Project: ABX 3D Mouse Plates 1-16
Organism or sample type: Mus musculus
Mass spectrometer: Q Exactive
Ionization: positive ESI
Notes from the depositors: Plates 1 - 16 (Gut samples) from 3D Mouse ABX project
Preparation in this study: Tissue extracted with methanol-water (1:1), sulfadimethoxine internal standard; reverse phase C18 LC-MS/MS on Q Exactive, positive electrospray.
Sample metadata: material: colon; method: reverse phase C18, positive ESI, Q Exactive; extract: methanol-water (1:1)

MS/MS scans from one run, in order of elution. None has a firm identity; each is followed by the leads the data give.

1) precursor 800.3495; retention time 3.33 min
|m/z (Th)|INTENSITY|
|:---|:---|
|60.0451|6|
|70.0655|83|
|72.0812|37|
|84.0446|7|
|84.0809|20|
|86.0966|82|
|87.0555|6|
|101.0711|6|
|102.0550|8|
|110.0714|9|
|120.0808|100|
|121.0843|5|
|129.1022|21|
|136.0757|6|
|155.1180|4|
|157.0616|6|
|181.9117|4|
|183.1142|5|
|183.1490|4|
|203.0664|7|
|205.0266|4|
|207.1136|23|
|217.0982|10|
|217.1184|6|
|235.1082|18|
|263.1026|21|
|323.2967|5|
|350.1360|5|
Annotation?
Tentative composition C37H50N7O13+. A better scan would help confirm this. (p = 0.74)

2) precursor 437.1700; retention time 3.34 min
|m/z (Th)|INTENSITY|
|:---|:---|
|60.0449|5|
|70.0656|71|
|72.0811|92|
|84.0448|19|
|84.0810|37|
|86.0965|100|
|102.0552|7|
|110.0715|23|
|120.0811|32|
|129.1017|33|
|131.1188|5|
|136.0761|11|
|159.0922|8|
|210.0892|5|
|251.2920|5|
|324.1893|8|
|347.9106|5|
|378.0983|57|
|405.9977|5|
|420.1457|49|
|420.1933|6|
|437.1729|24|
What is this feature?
Tentative composition C24H25N2O6+. A better scan would help confirm this. (p = 0.80)

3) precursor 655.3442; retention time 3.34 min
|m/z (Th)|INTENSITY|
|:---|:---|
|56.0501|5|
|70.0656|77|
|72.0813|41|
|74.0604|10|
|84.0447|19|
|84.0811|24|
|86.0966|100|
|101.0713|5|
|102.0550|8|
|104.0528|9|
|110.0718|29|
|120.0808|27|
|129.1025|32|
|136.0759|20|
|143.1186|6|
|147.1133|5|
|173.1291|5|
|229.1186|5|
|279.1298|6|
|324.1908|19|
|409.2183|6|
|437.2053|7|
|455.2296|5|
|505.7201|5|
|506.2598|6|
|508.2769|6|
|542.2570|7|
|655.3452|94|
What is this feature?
C31H48N6NaO8+; most likely C31H48N6O8 as [M+Na]+. No structure assigned. This ion alone may not settle the call. (p = 0.86)

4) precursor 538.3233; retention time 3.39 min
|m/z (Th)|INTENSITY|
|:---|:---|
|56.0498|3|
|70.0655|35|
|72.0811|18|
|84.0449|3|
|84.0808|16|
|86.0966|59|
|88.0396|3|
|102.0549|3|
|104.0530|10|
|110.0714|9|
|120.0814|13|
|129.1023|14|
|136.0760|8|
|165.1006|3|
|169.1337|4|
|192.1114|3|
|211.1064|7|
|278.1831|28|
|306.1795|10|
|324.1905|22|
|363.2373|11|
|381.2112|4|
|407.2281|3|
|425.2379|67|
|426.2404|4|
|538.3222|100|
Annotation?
Fragment formulas: 425.2379 C18H34N4NaO6+, 324.1905 C14H27N3NaO4+, 86.0966 C5H12N+, 84.0808 C5H10N+, 72.0811 C4H10N+, 70.0655 C4H8N+. C24H45N5NaO7+; most likely C24H45N5O7 as [M+Na]+. No structure assigned. (p = 0.74)

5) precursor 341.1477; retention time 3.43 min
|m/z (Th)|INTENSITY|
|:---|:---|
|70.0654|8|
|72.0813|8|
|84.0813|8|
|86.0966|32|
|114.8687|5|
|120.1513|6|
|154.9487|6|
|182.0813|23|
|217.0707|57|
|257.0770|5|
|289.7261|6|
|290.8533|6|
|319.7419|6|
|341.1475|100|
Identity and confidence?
The ion is C17H22N2NaO4+. A better scan would help confirm this. (p = 0.90).
Ranked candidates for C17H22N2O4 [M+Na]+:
Noopept, CCOC(=O)CNC(=O)C1CCCN1C(=O)Cc1ccccc1 (0.10)
other (0.90)

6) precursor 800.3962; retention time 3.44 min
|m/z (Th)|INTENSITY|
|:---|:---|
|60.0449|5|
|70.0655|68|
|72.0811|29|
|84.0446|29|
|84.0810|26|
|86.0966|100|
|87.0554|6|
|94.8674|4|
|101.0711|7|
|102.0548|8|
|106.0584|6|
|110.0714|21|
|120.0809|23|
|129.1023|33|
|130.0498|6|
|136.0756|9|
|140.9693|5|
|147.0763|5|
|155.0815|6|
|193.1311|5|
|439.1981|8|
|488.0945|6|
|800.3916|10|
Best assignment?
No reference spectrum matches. No confident formula. By mass alone: 129.1023 C6H13N2O+, 86.0966 C5H12N+, 84.0446 C4H6NO+, 72.0811 C4H10N+, 70.0655 C4H8N+.

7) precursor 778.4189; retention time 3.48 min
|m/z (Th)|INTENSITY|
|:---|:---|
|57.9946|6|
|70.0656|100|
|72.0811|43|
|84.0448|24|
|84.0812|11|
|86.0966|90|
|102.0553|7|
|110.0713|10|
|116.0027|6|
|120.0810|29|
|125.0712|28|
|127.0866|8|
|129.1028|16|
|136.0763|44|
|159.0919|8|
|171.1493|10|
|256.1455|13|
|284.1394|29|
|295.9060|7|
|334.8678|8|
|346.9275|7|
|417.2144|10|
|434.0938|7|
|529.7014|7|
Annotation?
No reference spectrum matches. No confident formula. By mass alone: 136.0763 C8H10NO+, 120.0810 C8H10N+, 86.0966 C5H12N+, 72.0811 C4H10N+, 70.0656 C4H8N+.

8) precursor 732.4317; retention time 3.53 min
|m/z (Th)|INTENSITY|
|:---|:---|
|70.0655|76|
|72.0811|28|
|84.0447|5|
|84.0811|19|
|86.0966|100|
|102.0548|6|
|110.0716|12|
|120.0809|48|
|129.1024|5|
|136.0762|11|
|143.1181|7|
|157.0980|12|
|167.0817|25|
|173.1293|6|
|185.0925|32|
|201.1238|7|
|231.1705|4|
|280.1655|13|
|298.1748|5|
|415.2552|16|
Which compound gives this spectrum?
C36H58N7O9+; most likely C36H57N7O9 as [M+H]+. No structure assigned. A better scan would help confirm this. (p = 0.84)

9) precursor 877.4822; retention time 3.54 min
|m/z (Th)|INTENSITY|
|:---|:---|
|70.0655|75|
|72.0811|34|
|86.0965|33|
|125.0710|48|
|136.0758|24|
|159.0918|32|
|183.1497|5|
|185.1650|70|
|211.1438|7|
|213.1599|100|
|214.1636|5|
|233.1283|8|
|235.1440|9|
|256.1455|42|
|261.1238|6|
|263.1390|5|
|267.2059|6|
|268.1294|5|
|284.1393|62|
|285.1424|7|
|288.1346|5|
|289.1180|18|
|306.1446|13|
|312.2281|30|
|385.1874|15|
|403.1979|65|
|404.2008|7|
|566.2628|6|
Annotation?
Peaks explained: 213.1599 C11H21N2O2+, 185.1650 C10H21N2O+, 70.0655 C4H8N+. [M+H]+ of C45H64N8O10; probably Spinorphin, CC(C)CC(N)C(=O)NC(C(=O)NC(C(=O)NC(Cc1ccc(O)cc1)C(=O)N1CCCC1C(=O)NC(Cc1c[nH]c2ccccc12)C(=O)NC(C(=O)O)C(C)O)C(C)C)C(C)C or a near isomer. Class: Polypeptides. (p = 0.72).
Ranked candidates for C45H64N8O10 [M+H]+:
Spinorphin, CC(C)CC(N)C(=O)NC(C(=O)NC(C(=O)NC(Cc1ccc(O)cc1)C(=O)N1CCCC1C(=O)NC(Cc1c[nH]c2ccccc12)C(=O)NC(C(=O)O)C(C)O)C(C)C)C(C)C (0.72)
other (0.28)

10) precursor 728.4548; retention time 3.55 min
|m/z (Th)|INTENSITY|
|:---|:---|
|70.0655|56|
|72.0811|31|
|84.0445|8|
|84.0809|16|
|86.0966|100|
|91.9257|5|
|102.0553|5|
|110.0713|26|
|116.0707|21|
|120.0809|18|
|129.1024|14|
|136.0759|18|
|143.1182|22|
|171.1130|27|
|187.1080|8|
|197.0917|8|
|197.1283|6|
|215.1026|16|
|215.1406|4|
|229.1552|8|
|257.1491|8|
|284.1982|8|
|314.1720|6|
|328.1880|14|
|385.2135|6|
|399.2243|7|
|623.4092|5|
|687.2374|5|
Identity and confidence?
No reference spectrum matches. No confident formula. By mass alone: 171.1130 C8H15N2O2+, 110.0713 C5H8N3+, 86.0966 C5H12N+, 72.0811 C4H10N+, 70.0655 C4H8N+.

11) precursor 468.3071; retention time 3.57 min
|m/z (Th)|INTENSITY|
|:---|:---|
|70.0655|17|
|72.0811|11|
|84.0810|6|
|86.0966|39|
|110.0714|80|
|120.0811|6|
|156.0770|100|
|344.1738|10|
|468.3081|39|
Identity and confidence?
Tentative composition C24H42N3O6+. A better scan would help confirm this. (p = 0.75)

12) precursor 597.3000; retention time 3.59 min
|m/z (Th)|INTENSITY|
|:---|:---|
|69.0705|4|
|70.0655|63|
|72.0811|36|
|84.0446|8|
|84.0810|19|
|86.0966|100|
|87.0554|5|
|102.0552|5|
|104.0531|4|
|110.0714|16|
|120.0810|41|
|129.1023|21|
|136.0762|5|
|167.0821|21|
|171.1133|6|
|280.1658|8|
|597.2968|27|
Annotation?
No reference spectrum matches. No confident formula. By mass alone: 129.1023 C6H13N2O+, 120.0810 C8H10N+, 86.0966 C5H12N+, 72.0811 C4H10N+, 70.0655 C4H8N+.

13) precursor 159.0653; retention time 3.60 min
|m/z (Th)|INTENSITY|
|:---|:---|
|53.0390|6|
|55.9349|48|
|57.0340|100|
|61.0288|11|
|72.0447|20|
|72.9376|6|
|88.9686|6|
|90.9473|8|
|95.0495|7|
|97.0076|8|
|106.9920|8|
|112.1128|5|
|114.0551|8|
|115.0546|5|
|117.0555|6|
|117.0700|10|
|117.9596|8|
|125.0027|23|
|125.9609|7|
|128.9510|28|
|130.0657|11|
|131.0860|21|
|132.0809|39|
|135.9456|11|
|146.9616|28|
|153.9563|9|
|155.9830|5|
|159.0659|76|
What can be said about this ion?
Peaks explained: 61.0288 C2H5O2+, 57.0340 C3H5O+. Tentative composition C7H11O4+.

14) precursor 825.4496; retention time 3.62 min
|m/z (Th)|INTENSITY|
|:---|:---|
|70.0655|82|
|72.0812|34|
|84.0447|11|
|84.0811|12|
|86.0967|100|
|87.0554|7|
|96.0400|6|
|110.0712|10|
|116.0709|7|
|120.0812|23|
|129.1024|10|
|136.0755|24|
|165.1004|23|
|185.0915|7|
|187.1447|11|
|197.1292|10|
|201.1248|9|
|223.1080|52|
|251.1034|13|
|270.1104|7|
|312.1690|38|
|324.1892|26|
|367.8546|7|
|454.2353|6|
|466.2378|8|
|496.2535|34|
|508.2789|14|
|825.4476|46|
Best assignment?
Tentative composition C41H61N8O10+. A better scan would help confirm this. (p = 0.75)

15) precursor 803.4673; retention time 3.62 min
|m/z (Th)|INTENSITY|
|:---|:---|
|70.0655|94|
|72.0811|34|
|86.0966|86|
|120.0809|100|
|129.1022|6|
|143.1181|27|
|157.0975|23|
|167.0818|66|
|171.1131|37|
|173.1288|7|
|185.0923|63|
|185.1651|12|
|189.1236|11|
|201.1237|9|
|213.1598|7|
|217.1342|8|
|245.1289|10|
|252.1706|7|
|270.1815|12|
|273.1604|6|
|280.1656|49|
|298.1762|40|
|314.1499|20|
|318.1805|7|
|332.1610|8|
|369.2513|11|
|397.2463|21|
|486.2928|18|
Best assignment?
Fragment formulas: 120.0809 C8H10N+, 70.0655 C4H8N+. Tentative composition C39H63N8O10+. (p = 0.59)

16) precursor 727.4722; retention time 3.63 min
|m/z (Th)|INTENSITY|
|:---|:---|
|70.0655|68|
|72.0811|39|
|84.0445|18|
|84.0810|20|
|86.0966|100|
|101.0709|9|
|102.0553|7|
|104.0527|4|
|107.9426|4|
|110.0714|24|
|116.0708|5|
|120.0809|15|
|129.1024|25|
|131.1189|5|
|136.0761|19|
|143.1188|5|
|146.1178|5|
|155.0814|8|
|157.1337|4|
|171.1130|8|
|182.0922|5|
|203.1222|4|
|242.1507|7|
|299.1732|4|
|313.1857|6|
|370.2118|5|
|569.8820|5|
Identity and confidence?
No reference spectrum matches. No confident formula. By mass alone: 129.1024 C6H13N2O+, 110.0714 C5H8N3+, 86.0966 C5H12N+, 72.0811 C4H10N+, 70.0655 C4H8N+.

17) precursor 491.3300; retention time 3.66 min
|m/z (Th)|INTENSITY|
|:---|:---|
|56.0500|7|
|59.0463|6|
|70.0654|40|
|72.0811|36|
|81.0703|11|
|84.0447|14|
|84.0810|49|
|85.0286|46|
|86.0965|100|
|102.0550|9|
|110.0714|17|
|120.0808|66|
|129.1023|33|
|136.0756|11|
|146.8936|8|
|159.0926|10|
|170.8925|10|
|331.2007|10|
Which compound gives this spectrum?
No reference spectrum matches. No confident formula. By mass alone: 120.0808 C8H10N+, 86.0965 C5H12N+, 85.0286 C4H5O2+, 84.0810 C5H10N+, 70.0654 C4H8N+.

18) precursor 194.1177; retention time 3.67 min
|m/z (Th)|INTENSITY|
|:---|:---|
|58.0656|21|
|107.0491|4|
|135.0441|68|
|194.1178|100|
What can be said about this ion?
Peaks explained: 135.0441 C8H7O2+, 58.0656 C3H8N+. [M]+ of C11H16NO2; best candidate, uncertain: (4-carboxyphenyl)methyl-trimethylazanium, C[N+](C)(C)Cc1ccc(C(=O)O)cc1. (p = 0.58).
Ranked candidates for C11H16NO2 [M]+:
(4-carboxyphenyl)methyl-trimethylazanium, C[N+](C)(C)Cc1ccc(C(=O)O)cc1 (0.58)
(3-carboxyphenyl)methyl-trimethylazanium, C[N+](C)(C)Cc1cccc(C(=O)O)c1 (0.06)
other (0.36)

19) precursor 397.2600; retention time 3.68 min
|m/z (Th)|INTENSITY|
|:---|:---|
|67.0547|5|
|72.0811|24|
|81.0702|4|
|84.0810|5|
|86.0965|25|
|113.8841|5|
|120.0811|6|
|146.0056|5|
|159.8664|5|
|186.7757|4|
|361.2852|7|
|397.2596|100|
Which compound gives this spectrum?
Fragment formulas: 120.0811 C8H10N+, 86.0965 C5H12N+, 84.0810 C5H10N+, 81.0702 C6H9+, 72.0811 C4H10N+, 67.0547 C5H7+. Tentative composition C23H33N4O2+. (p = 0.66)
